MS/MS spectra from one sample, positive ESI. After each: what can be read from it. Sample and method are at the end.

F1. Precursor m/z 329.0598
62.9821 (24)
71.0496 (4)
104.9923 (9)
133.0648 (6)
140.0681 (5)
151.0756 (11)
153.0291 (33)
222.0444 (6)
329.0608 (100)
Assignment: Losses from the precursor: C6H8O6 to 153.0291. By mass alone: 153.0291 C6H5N2O3+, 71.0496 C4H7O+. No formula scored well. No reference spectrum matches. Eluted at 2.5 min.

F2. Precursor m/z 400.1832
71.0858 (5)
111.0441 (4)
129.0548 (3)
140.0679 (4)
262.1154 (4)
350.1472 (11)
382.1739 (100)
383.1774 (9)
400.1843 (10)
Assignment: Losses from the precursor: H2O to 382.1739. Ranked ion formulas (unconfirmed): C19H27N3NaO5+ (66% of fragment height). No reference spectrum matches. Eluted at 3.5 min.

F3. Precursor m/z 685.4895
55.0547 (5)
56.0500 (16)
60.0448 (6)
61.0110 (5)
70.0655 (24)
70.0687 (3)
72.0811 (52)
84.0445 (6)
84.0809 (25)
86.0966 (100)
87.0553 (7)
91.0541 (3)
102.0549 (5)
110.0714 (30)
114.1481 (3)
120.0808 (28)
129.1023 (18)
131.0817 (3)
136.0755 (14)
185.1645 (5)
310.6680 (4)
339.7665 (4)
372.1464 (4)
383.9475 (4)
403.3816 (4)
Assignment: By mass alone: 136.0755 C8H10NO+, 129.1023 C6H13N2O+, 120.0808 C8H10N+, 110.0714 C5H8N3+, 87.0553 C3H7N2O+, 86.0966 C5H12N+, 84.0809 C5H10N+, 84.0445 C4H6NO+, 72.0811 C4H10N+, 70.0655 C4H8N+, 60.0448 C2H6NO+, 56.0500 C3H6N+. No formula scored well. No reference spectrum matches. Eluted at 4.8 min.

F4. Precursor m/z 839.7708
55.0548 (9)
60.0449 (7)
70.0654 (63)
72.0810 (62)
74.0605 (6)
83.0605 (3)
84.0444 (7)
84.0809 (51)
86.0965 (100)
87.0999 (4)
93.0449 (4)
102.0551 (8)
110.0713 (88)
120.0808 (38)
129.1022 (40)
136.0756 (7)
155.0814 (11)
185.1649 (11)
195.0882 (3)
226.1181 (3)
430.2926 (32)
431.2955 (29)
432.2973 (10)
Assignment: By mass alone: 155.0814 C7H11N2O2+, 136.0756 C8H10NO+, 129.1022 C6H13N2O+, 120.0808 C8H10N+, 110.0713 C5H8N3+, 102.0551 C4H8NO2+, 86.0965 C5H12N+, 84.0809 C5H10N+, 84.0444 C4H6NO+, 74.0605 C3H8NO+, 72.0810 C4H10N+, 70.0654 C4H8N+, 60.0449 C2H6NO+, 55.0548 C4H7+. No formula scored well. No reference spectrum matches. Eluted at 4.5 min.

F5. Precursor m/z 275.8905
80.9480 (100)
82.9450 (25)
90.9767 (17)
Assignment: Reads as inorganic or metal-containing ion. Eluted at 0.2 min.

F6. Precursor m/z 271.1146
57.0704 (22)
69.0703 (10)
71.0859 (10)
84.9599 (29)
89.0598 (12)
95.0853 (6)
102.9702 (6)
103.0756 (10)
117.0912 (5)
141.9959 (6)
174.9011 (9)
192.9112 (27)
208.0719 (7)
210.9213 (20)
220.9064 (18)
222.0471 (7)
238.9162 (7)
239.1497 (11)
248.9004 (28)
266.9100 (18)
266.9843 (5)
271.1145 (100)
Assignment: Reads as inorganic or metal-containing ion. Eluted at 1.0 min.

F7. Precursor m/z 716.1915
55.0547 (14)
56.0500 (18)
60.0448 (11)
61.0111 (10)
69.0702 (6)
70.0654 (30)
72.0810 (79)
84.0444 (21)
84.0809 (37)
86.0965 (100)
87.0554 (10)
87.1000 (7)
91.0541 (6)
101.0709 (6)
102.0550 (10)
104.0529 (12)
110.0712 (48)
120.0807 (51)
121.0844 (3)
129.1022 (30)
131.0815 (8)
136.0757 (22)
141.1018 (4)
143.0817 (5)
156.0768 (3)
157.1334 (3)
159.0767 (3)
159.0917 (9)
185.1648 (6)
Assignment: By mass alone: 159.0917 C10H11N2+, 136.0757 C8H10NO+, 131.0815 C5H11N2O2+, 129.1022 C6H13N2O+, 120.0807 C8H10N+, 110.0712 C5H8N3+, 102.0550 C4H8NO2+, 101.0709 C4H9N2O+, 91.0541 C7H7+, 87.0554 C3H7N2O+, 86.0965 C5H12N+, 84.0809 C5H10N+, 84.0444 C4H6NO+, 72.0810 C4H10N+, 70.0654 C4H8N+, 69.0702 C5H9+, 60.0448 C2H6NO+, 56.0500 C3H6N+, 55.0547 C4H7+. No formula scored well. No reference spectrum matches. Eluted at 4.7 min.

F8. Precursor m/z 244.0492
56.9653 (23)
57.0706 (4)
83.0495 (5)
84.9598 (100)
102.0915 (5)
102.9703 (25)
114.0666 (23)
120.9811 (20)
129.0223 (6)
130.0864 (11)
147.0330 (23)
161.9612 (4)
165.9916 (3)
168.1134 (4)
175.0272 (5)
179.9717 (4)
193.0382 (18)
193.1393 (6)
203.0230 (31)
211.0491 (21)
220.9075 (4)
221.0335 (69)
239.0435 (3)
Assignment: Likely calcium adduct ion: CaC8H14NO5+. Eluted at 0.8 min.

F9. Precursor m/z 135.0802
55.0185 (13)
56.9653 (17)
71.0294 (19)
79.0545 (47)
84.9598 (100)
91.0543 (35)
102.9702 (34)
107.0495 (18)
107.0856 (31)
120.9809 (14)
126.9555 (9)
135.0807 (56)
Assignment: Composition C9H11O+; not identified further. Eluted at 3.0 min.

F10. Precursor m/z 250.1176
81.0699 (3)
90.0549 (13) (C3H8NO2+)
102.0914 (21) (C5H12NO+)
114.0661 (23) (C4H8N3O+)
116.1071 (14)
119.0491 (100) (C8H7O+)
123.1167 (13) (C9H15+)
136.0755 (3)
203.9384 (6)
208.9432 (3)
226.9227 (3)
226.9544 (8)
232.9280 (7)
250.1184 (29) (C12H16N3O3+ (precursor))
Assignment: Ion formula probably C12H16N3O3+. Eluted at 2.3 min.

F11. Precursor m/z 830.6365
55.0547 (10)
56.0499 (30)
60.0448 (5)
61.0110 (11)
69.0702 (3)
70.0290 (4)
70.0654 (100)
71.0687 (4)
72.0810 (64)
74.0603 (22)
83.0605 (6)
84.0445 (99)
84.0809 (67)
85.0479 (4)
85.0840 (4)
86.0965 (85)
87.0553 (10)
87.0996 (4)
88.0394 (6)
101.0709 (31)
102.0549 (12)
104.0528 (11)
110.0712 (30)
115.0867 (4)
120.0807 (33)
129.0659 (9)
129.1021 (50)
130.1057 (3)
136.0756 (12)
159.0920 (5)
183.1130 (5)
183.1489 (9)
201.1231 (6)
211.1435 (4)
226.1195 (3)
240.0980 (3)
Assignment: By mass alone: 159.0920 C10H11N2+, 136.0756 C8H10NO+, 129.1021 C6H13N2O+, 129.0659 C5H9N2O2+, 120.0807 C8H10N+, 110.0712 C5H8N3+, 102.0549 C4H8NO2+, 101.0709 C4H9N2O+, 88.0394 C3H6NO2+, 87.0553 C3H7N2O+, 86.0965 C5H12N+, 84.0809 C5H10N+, 84.0445 C4H6NO+, 83.0605 C4H7N2+, 74.0603 C3H8NO+, 72.0810 C4H10N+, 70.0654 C4H8N+, 60.0448 C2H6NO+, 56.0499 C3H6N+, 55.0547 C4H7+. No formula scored well. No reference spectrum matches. Eluted at 5.3 min.

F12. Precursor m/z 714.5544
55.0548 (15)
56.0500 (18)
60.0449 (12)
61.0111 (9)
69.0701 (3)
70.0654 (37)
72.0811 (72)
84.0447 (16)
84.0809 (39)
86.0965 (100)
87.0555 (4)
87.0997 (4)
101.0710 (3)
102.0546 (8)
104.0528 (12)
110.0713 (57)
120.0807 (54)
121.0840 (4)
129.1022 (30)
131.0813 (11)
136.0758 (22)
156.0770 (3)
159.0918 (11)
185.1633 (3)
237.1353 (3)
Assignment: By mass alone: 159.0918 C10H11N2+, 136.0758 C8H10NO+, 131.0813 C5H11N2O2+, 129.1022 C6H13N2O+, 120.0807 C8H10N+, 110.0713 C5H8N3+, 102.0546 C4H8NO2+, 86.0965 C5H12N+, 84.0809 C5H10N+, 84.0447 C4H6NO+, 72.0811 C4H10N+, 70.0654 C4H8N+, 60.0449 C2H6NO+, 56.0500 C3H6N+, 55.0548 C4H7+. No formula scored well. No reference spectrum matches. Eluted at 4.7 min.

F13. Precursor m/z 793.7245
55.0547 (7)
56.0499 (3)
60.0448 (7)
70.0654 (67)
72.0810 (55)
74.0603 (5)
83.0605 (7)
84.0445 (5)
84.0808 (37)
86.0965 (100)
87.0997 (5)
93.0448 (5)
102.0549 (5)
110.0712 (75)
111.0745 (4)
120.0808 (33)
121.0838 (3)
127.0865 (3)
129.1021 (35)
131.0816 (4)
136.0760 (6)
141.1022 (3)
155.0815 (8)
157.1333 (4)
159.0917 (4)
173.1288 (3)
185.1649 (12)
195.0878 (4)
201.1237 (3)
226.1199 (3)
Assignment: By mass alone: 155.0815 C7H11N2O2+, 136.0760 C8H10NO+, 129.1021 C6H13N2O+, 120.0808 C8H10N+, 110.0712 C5H8N3+, 86.0965 C5H12N+, 84.0808 C5H10N+, 84.0445 C4H6NO+, 83.0605 C4H7N2+, 72.0810 C4H10N+, 70.0654 C4H8N+, 60.0448 C2H6NO+, 55.0547 C4H7+. No formula scored well. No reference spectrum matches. Eluted at 4.4 min.

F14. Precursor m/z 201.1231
55.9349 (11)
56.0501 (9) (C3H6N+)
61.0401 (67)
69.0702 (8) (C5H9+)
81.0703 (10) (C6H9+)
88.9684 (22)
95.0856 (100) (C7H11+)
97.1012 (11) (C7H13+)
102.0550 (48) (C4H8NO2+ (loss of C5H9NO))
113.0963 (35) (C7H13O+ (loss of C2H4N2O2))
113.9635 (11)
114.0547 (8) (C5H8NO2+ (loss of C4H9NO))
114.9719 (8)
119.0861 (8)
123.0803 (32) (C8H11O+ (loss of CH6N2O2))
125.9604 (9)
128.9507 (82)
129.9532 (8)
131.9736 (40)
132.9694 (10)
135.9455 (23)
140.1071 (79) (C8H14NO+ (loss of CH3NO2))
141.0912 (66) (C8H13O2+ (loss of CH4N2O))
146.9614 (55)
149.9852 (40)
150.9804 (9)
153.9561 (11)
155.9747 (31)
158.1178 (8) (C8H16NO2+ (loss of HNCO))
158.9618 (12)
159.9690 (21)
160.9644 (9)
176.9814 (12)
177.9566 (22)
177.9794 (20)
178.9749 (9)
Assignment: Ion C9H17N2O3+, likely [M+H]+ of C9H16N2O3; structure open. Eluted at 2.8 min.
Chance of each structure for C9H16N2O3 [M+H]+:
- 4-[(carbamoylamino)methyl]cyclohexane-1-carboxylic acid, NC(=O)NCC1CCC(C(=O)O)CC1: 0.05
- C=CCC(C(=O)NC(N)=O)C(C)CO (in silico): 0.05
- not listed: 0.90

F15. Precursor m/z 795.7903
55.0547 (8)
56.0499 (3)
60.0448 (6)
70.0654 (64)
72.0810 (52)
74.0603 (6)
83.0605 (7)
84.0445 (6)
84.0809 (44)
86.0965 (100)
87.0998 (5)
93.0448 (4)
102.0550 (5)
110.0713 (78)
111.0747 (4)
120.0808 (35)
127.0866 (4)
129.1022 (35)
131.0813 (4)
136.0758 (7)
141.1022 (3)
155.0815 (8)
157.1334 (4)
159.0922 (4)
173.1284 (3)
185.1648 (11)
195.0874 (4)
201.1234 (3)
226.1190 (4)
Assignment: By mass alone: 155.0815 C7H11N2O2+, 136.0758 C8H10NO+, 129.1022 C6H13N2O+, 120.0808 C8H10N+, 110.0713 C5H8N3+, 86.0965 C5H12N+, 84.0809 C5H10N+, 84.0445 C4H6NO+, 83.0605 C4H7N2+, 74.0603 C3H8NO+, 72.0810 C4H10N+, 70.0654 C4H8N+, 60.0448 C2H6NO+, 55.0547 C4H7+. No formula scored well. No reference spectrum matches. Eluted at 4.4 min.

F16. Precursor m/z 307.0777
84.0445 (8)
130.0501 (5)
156.0853 (5)
181.0105 (24) (C6H6NaO5+)
183.0388 (4)
199.0213 (100) (C6H8NaO6+)
207.1390 (5)
214.0737 (5)
216.1696 (5)
274.9071 (5)
307.0807 (23) (C13H16NaO7+ (precursor))
Assignment: Ion C13H16NaO7+, likely [M+Na]+ of C13H16O7; structure open. This ion alone may not settle the call. Eluted at 2.5 min.
